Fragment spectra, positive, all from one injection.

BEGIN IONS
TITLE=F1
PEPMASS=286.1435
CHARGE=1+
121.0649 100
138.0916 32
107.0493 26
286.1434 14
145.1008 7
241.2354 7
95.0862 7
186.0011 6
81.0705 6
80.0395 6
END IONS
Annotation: [M+H]+ of C17H19NO3, probably 3-(4-hydroxyphenyl)-N-[2-(4-hydroxyphenyl)ethyl]propanamide, O=C(CCc1ccc(O)cc1)NCCc1ccc(O)cc1. Class: Phenols. Elutes at 3.3 min.
Annotated peaks: m/z 286.1434 C17H20NO3+ (precursor); m/z 145.1008 C11H13+; m/z 138.0916 C8H12NO+ (piece *NCCc1ccc(O)cc1); m/z 121.0649 C8H9O+ (piece *CCc1ccc(O)cc1); m/z 107.0493 C7H7O+ hydroxybenzyl; m/z 95.0862 C7H11+; m/z 81.0705 C6H9+
Candidates for C17H19NO3 [M+H]+, with the chance of each: 3-(4-hydroxyphenyl)-N-[2-(4-hydroxyphenyl)ethyl]propanamide, O=C(CCc1ccc(O)cc1)NCCc1ccc(O)cc1 (70%); not listed (30%)

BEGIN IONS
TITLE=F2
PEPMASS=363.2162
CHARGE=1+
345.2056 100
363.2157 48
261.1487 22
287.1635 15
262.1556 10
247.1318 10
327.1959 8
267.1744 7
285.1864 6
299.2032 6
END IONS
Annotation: C21H31O5+; most likely C21H30O5 as [M+H]+. No structure assigned. Elutes at 3.2 min.
Annotated peaks: m/z 363.2157 C21H31O5+ (precursor); m/z 345.2056 C21H29O4+ (H2O lost); m/z 327.1959 C21H27O3+ (2 H2O lost); m/z 267.1744 C19H23O+ (C2H8O4 lost); m/z 261.1487 C16H21O3+
Candidates for C21H30O5 [M+H]+, with the chance of each: Poststerone, CC(=O)C1CCC2(O)C3=CC(=O)C4CC(O)C(O)CC4(C)C3CCC12C (19%); not listed (81%)

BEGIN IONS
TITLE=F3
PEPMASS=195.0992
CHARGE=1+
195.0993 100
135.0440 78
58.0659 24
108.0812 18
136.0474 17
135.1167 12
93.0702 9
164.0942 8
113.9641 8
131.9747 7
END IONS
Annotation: Best ion formula, uncertain: C9H16NaO3+. Another ion of the same compound would help confirm this. Elutes at 3.2 min.

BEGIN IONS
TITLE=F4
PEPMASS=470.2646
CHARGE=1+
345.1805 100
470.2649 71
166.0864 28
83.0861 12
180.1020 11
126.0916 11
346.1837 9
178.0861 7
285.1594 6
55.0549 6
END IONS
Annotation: Best ion formula, uncertain: C26H36N3O5+. Possibly formed in the source. Elutes at 3.6 min.
Annotated peaks: m/z 470.2649 C26H36N3O5+ (precursor); m/z 345.1805 C19H25N2O4+; m/z 285.1594 C17H21N2O2+; m/z 180.1020 C10H14NO2+; m/z 178.0861 C10H12NO2+; m/z 166.0864 C9H12NO2+; m/z 126.0916 C7H12NO+; m/z 83.0861 C6H11+; m/z 55.0549 C4H7+

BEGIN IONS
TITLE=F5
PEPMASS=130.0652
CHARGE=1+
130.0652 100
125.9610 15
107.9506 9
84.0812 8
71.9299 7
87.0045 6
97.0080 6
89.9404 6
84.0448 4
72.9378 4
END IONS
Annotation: Best ion formula, uncertain: C9H8N+. Elutes at 3.1 min.

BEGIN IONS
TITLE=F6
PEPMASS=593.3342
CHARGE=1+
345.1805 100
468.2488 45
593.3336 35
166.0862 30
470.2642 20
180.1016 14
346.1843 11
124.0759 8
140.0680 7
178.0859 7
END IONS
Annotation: [M+H]+ of C33H44N4O6; best candidate, uncertain: Urobilinogen, CCC1=C(C)C(Cc2[nH]c(Cc3[nH]c(CC4NC(=O)C(C)=C4CC)c(C)c3CCC(=O)O)c(CCC(=O)O)c2C)NC1=O. Class: Tetrapyrroles and derivatives. Elutes at 3.8 min.
Annotated peaks: m/z 593.3336 C33H45N4O6+ (precursor); m/z 470.2642 C26H36N3O5+; m/z 468.2488 C26H34N3O5+; m/z 345.1805 C19H25N2O4+; m/z 180.1016 C10H14NO2+; m/z 178.0859 C10H12NO2+; m/z 166.0862 C9H12NO2+; m/z 124.0759 C7H10NO+
Candidates for C33H44N4O6 [M+H]+, with the chance of each: Urobilinogen, CCC1=C(C)C(Cc2[nH]c(Cc3[nH]c(CC4NC(=O)C(C)=C4CC)c(C)c3CCC(=O)O)c(CCC(=O)O)c2C)NC1=O (53%); not listed (47%)

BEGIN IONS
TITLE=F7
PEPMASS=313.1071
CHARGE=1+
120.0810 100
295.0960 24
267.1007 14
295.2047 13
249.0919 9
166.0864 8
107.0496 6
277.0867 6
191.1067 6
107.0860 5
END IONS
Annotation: Neutral losses: H2O to 295.0960. Fragments with one fitting formula: 120.0810 C8H10N+, 107.0860 C8H11+, 107.0496 C7H7O+. Elutes at 3.4 min.

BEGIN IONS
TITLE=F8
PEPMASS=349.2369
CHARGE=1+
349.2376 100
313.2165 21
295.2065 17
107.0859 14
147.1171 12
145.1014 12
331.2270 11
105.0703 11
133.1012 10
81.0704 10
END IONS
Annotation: [M+H]+ of C21H32O4; a weak lead is Alfadolone, CC12CC(=O)C3C(CCC4CC(O)CCC43C)C1CCC2C(=O)CO or something close to it. Elutes at 3.7 min.
Annotated peaks: m/z 349.2376 C21H33O4+ (precursor); m/z 331.2270 C21H31O3+ (H2O lost); m/z 313.2165 C21H29O2+ (2 H2O lost); m/z 295.2065 C21H27O+ (3 H2O lost); m/z 147.1171 C11H15+; m/z 145.1014 C11H13+; m/z 133.1012 C10H13+; m/z 107.0859 C8H11+; m/z 105.0703 C8H9+; m/z 81.0704 C6H9+
Candidates for C21H32O4 [M+H]+, with the chance of each: Alfadolone, CC12CC(=O)C3C(CCC4CC(O)CCC43C)C1CCC2C(=O)CO (29%); CC(=O)C1(O)CCC2C3CCC4CC(O)CCC4(C)C3C(=O)CC21C (20%); CC(=O)C1CCC2C3CCC4CC(O)C(O)CC4(C)C3C(=O)CC12C (7%); not listed (44%)

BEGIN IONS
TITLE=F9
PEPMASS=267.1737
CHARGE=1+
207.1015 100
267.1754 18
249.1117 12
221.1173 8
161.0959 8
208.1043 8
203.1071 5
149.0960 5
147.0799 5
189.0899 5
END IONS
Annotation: Best ion formula, uncertain: C19H23O+. This scan alone may not settle the call. Much of the strong signal is not assigned to this ion. Elutes at 3.2 min.

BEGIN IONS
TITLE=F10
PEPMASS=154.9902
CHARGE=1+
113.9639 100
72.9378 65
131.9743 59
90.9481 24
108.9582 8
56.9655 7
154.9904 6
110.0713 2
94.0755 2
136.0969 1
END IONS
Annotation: Likely inorganic or metal-containing ion. Elutes at 3.6 min.

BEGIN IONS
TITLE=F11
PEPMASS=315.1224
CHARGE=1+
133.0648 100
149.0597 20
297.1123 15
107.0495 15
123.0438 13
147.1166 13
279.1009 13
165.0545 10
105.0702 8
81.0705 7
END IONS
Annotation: [M+H]+ of C18H18O5; a weak lead is 6-Hydroxyenterolactone, O=C1OCC(Cc2cccc(O)c2)C1Cc1cc(O)ccc1O or something close to it. Class: Furanoid lignans. Elutes at 3.6 min.
Annotated peaks: m/z 297.1123 C18H17O4+ (H2O lost); m/z 165.0545 C9H9O3+; m/z 149.0597 C9H9O2+; m/z 147.1166 C11H15+; m/z 133.0648 C9H9O+; m/z 123.0438 C7H7O2+; m/z 107.0495 C7H7O+; m/z 105.0702 C8H9+; m/z 81.0705 C6H9+
Candidates for C18H18O5 [M+H]+, with the chance of each: 5-Hydroxyenterolactone, O=C1OCC(Cc2cccc(O)c2)C1Cc1cc(O)cc(O)c1 (26%); 4'-Hydroxyenterolactone, O=C1OCC(Cc2ccc(O)c(O)c2)C1Cc1cccc(O)c1 (10%); 4-Hydroxyenterolactone, O=C1OCC(Cc2cccc(O)c2)C1Cc1ccc(O)c(O)c1 (8%); 6'-Hydroxyenterolactone, O=C1OCC(Cc2cc(O)ccc2O)C1Cc1cccc(O)c1 (4%); 6-Hydroxyenterolactone, O=C1OCC(Cc2cccc(O)c2)C1Cc1cc(O)ccc1O (4%); not listed (48%)

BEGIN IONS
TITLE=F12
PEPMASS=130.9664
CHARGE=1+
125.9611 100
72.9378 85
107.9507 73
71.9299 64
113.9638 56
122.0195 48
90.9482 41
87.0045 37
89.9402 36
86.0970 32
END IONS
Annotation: Likely iron adduct ion: FeC2H5NO2+. Elutes at 3.3 min.

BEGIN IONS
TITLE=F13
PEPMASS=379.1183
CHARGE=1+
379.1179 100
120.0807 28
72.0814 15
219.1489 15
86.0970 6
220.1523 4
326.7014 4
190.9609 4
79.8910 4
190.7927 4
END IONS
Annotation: Tentative formulas, best first: C20H21ClN2NaO2+ 0.10. Fragments with one fitting formula: 120.0807 C8H10N+, 86.0970 C5H12N+, 72.0814 C4H10N+. Elutes at 3.2 min.

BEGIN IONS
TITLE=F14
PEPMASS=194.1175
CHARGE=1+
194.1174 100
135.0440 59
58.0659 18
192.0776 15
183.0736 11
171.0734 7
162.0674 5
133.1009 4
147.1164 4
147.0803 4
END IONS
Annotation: C11H16NO2+; most likely C11H15NO2 as [M+H]+. No structure assigned. Elutes at 3.3 min.
Annotated peaks: m/z 194.1174 C11H16NO2+ (precursor); m/z 147.0803 C10H11O+ (CH5NO lost); m/z 135.0440 C8H7O2+ (C3H9N lost); m/z 133.1009 C10H13+ (CH3NO2 lost); m/z 58.0659 C3H8N+

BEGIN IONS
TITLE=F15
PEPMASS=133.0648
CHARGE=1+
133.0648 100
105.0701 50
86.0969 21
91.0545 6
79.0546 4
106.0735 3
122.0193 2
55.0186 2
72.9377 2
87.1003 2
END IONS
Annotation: Neutral losses: CO to 105.0701, C2H2O to 91.0545. Fragments with one fitting formula: 105.0701 C8H9+, 91.0545 C7H7+, 86.0969 C5H12N+, 79.0546 C6H7+. Elutes at 3.2 min.

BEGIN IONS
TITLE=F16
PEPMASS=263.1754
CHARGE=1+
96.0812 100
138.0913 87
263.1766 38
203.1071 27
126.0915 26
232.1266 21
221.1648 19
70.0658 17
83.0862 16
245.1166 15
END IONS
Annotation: Best ion formula, uncertain: C15H23N2O2+. Elutes at 3.5 min.
Annotated peaks: m/z 263.1766 C15H23N2O2+ (precursor); m/z 221.1648 C13H21N2O+ (C2H2O lost); m/z 203.1071 C13H15O2+ (C2H8N2 lost); m/z 138.0913 C8H12NO+; m/z 126.0915 C7H12NO+; m/z 96.0812 C6H10N+; m/z 83.0862 C6H11+; m/z 70.0658 C4H8N+

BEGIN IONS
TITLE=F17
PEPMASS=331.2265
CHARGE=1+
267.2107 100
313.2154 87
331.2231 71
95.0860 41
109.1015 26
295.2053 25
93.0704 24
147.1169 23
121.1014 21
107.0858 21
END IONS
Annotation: Neutral losses: H2O to 313.2154, 2 H2O to 295.2053, CH2O2 + H2O to 267.2107. Fragments with one fitting formula: 147.1169 C11H15+, 121.1014 C9H13+, 109.1015 C8H13+, 107.0858 C8H11+, 95.0860 C7H11+, 93.0704 C7H9+. Elutes at 3.4 min.

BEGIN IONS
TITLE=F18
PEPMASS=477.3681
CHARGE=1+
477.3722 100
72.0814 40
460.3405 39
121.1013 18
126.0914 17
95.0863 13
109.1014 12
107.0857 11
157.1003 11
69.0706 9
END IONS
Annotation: Fragments with one fitting formula: 126.0914 C7H12NO+, 121.1013 C9H13+, 109.1014 C8H13+, 107.0857 C8H11+, 72.0814 C4H10N+. Elutes at 3.8 min.

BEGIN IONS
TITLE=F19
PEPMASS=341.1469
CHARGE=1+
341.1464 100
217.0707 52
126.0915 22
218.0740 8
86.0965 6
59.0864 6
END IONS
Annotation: Best ion formula, uncertain: C17H22N2NaO4+. This scan alone may not settle the call. Elutes at 3.5 min.
Annotated peaks: m/z 341.1464 C17H22N2NaO4+ (precursor); m/z 217.0707 C10H12NNaO3+•; m/z 126.0915 C7H12NO+; m/z 86.0965 C5H12N+; m/z 59.0864 C4H11+

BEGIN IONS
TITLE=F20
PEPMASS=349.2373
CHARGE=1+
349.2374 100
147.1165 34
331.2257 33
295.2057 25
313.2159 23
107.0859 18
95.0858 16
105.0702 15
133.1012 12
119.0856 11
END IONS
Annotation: [M+H]+ of C21H32O4; a weak lead is Alfadolone, CC12CC(=O)C3C(CCC4CC(O)CCC43C)C1CCC2C(=O)CO or something close to it. Elutes at 3.2 min.
Annotated peaks: m/z 349.2374 C21H33O4+ (precursor); m/z 313.2159 C21H29O2+ (2 H2O lost); m/z 295.2057 C21H27O+ (3 H2O lost); m/z 147.1165 C11H15+; m/z 133.1012 C10H13+; m/z 119.0856 C9H11+; m/z 107.0859 C8H11+; m/z 105.0702 C8H9+; m/z 95.0858 C7H11+
Candidates for C21H32O4 [M+H]+, with the chance of each: Alfadolone, CC12CC(=O)C3C(CCC4CC(O)CCC43C)C1CCC2C(=O)CO (30%); CC(=O)C1(O)CCC2C3CCC4CC(O)CCC4(C)C3C(=O)CC21C (20%); CC(=O)C1CCC2C3CCC4CC(O)C(O)CC4(C)C3C(=O)CC12C (7%); not listed (43%)

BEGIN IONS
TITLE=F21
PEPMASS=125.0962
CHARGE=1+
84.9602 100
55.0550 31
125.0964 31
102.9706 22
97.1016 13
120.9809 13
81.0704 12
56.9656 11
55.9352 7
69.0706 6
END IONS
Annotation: C8H13O+; most likely C8H12O as [M+H]+. No structure assigned. Much of the strong signal is not assigned to this ion. Elutes at 3.2 min.

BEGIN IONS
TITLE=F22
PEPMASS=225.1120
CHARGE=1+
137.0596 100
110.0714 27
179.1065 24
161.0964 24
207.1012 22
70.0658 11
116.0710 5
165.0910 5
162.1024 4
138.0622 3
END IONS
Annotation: Neutral losses: H2O to 207.1012, CH2O2 to 179.1065, CH2O2 + H2O to 161.0964. Fragments with one fitting formula: 116.0710 C5H10NO2+, 110.0714 C5H8N3+. Elutes at 3.3 min.

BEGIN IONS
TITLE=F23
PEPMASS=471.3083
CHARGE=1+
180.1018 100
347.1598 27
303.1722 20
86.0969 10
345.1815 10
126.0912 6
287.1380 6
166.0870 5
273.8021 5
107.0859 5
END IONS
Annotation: Fragments with one fitting formula: 166.0870 C9H12NO2+, 126.0912 C7H12NO+, 86.0969 C5H12N+. Elutes at 3.7 min.

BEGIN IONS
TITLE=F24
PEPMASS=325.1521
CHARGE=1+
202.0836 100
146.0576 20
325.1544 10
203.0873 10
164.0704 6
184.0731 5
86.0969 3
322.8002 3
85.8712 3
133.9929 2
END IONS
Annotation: C17H22N2NaO3+; most likely C17H22N2O3 as [M+Na]+. No structure assigned. Elutes at 3.2 min.
Annotated peaks: m/z 325.1544 C17H22N2NaO3+ (precursor); m/z 202.0836 C10H13NNaO2+; m/z 184.0731 C10H11NNaO+; m/z 164.0704 C9H10NO2+; m/z 146.0576 C7H9NNaO+

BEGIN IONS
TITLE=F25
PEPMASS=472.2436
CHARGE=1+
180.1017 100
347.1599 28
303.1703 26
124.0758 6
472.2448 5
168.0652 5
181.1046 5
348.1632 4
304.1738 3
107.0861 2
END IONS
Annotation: Tentative formulas, best first: C25H34N3O6+ 0.28. Fragments with one fitting formula: 124.0758 C7H10NO+. Elutes at 3.7 min.

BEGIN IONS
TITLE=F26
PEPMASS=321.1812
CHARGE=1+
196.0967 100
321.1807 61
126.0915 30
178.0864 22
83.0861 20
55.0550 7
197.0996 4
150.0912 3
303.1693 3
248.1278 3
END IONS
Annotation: Best ion formula, uncertain: C17H25N2O4+. Elutes at 3.1 min.
Annotated peaks: m/z 321.1807 C17H25N2O4+ (precursor); m/z 196.0967 C10H14NO3+; m/z 178.0864 C10H12NO2+; m/z 126.0915 C7H12NO+; m/z 83.0861 C6H11+; m/z 55.0550 C4H7+

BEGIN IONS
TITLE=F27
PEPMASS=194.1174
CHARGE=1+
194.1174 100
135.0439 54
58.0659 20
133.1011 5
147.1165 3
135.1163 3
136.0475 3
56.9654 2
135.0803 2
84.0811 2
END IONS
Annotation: [M]+ of C11H16NO2; best candidate, uncertain: (4-carboxyphenyl)methyl-trimethylazanium, C[N+](C)(C)Cc1ccc(C(=O)O)cc1. Elutes at 3.8 min.
Annotated peaks: m/z 194.1174 C11H16NO2+ (precursor); m/z 135.1163 C10H15+ (CHNO2 lost); m/z 135.0439 C8H7O2+ (C3H9N lost); m/z 133.1011 C10H13+ (CH3NO2 lost); m/z 58.0659 C3H8N+
Candidates for C11H16NO2 [M]+, with the chance of each: (4-carboxyphenyl)methyl-trimethylazanium, C[N+](C)(C)Cc1ccc(C(=O)O)cc1 (56%); (3-carboxyphenyl)methyl-trimethylazanium, C[N+](C)(C)Cc1cccc(C(=O)O)c1 (6%); not listed (38%)

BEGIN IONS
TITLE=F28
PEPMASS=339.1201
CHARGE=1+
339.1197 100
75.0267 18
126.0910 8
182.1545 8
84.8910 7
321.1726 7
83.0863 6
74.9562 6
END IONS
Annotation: The ion is C18H20NaO5+. Another ion of the same compound would help confirm this. Elutes at 3.3 min.

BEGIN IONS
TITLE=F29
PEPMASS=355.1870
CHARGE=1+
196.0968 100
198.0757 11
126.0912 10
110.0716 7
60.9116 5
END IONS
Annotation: Fragments with one fitting formula: 126.0912 C7H12NO+, 110.0716 C5H8N3+. Elutes at 3.2 min.

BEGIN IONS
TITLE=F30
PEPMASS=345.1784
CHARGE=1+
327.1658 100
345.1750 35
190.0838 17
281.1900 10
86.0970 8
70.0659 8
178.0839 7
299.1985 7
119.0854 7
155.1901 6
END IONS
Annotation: Fragments with one fitting formula: 119.0854 C9H11+, 86.0970 C5H12N+. Elutes at 3.4 min.

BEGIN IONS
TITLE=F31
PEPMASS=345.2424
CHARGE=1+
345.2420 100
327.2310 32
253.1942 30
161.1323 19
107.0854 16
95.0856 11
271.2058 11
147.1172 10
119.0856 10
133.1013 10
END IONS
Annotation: The ion is C22H33O3+. Elutes at 3.5 min.
Annotated peaks: m/z 345.2420 C22H33O3+ (precursor); m/z 271.2058 C19H27O+ (C3H6O2 lost); m/z 161.1323 C12H17+; m/z 147.1172 C11H15+; m/z 133.1013 C10H13+; m/z 119.0856 C9H11+; m/z 107.0854 C8H11+; m/z 95.0856 C7H11+

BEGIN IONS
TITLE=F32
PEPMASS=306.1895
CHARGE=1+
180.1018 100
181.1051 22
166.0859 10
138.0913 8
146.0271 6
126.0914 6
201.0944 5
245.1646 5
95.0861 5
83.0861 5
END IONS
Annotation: Best ion formula, uncertain: C17H25N2O3+. The selected precursor is its M+1 isotope peak. Elutes at 3.3 min.

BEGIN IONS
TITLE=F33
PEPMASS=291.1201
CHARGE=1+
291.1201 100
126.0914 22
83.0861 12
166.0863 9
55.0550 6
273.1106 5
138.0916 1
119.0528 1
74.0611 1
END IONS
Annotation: Best ion formula, uncertain: C14H20NaO5+. This scan alone may not settle the call. Elutes at 3.2 min.

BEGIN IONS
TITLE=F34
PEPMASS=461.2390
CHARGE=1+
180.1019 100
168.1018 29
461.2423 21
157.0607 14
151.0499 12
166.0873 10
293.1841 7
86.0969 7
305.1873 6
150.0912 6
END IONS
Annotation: Best ion formula, uncertain: C23H33N4O6+. Another ion of the same compound would help confirm this. Elutes at 3.4 min.
Annotated peaks: m/z 461.2423 C23H33N4O6+ (precursor); m/z 305.1873 C17H25N2O3+; m/z 180.1019 C10H14NO2+; m/z 168.1018 C9H14NO2+; m/z 166.0873 C9H12NO2+; m/z 157.0607 C6H9N2O3+; m/z 151.0499 C7H7N2O2+; m/z 150.0912 C9H12NO+; m/z 86.0969 C5H12N+

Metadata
Organism or sample type: Rattus norvegicus
Instrument: Q Exactive
Preparation in this study: Feces extracted in 50% methanol with bead homogenization, lyophilized, resuspended in 50% MeOH with sulfadimethoxine. Plasma extracted in 80% methanol. Vanquish UHPLC, Kinetex C18 column, Q Exactive, positive mode.
Extract: methanol-water methanol-water (1:1)
Latitude and longitude as deposited: 42.06 N, 87.67 W
Material: feces
Time: time point 4
Method: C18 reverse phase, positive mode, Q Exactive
Treatment: control diet
Strain: Sprague Dawley
Sleep: ad libitum
Project: ONR Primary - Stool and Plasma
Tags: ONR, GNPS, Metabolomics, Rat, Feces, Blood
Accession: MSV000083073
